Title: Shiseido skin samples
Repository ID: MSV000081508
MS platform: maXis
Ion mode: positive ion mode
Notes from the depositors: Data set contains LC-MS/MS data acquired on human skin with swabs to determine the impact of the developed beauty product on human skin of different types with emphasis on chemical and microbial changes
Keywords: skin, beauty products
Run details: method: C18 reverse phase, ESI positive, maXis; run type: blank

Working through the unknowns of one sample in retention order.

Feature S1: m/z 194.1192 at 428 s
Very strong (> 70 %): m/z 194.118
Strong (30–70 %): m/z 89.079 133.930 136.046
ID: Tentative composition C11H16NO2+. A better scan would help confirm this.

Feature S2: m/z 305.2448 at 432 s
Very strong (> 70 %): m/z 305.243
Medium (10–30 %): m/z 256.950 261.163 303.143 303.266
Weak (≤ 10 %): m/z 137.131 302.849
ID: Composition C18H34NaO2+; not identified further. This ion alone may not settle the call.

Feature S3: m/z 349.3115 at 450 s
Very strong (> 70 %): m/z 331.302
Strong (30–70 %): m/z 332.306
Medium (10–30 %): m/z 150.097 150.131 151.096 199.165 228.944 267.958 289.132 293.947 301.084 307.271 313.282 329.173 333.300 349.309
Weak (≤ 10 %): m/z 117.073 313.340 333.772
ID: Precursor loses H2O to 331.302. Tentative composition C23H41O2+. A better scan would help confirm this. Much of the strong signal is not assigned to this ion.

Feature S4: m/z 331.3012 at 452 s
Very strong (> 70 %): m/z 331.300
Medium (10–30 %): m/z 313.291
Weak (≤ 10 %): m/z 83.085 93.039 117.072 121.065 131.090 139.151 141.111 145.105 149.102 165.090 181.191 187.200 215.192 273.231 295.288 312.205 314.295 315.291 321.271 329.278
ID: Precursor loses H2O to 313.291. Tentative composition C23H39O+. This ion alone may not settle the call.

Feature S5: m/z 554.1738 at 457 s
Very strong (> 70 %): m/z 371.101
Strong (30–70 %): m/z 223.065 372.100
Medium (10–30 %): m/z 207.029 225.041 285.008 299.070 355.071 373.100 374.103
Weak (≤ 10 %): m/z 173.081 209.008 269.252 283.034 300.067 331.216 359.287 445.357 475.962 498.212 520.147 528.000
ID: Reads as siloxane background ion. A better scan would help confirm this. (p = 0.91)

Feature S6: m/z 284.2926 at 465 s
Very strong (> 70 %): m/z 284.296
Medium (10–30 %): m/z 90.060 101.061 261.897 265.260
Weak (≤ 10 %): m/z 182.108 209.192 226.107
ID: Tentative composition C18H38NO+. A better scan would help confirm this.

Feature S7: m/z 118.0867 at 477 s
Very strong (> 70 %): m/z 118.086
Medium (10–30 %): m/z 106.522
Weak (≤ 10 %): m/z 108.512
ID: Tentative composition C5H12NO2+. A better scan would help confirm this.

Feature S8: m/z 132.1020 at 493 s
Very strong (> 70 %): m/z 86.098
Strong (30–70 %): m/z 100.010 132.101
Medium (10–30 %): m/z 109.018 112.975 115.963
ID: Likely formula C6H13NO2 ([M+H]+, ion C6H14NO2+).
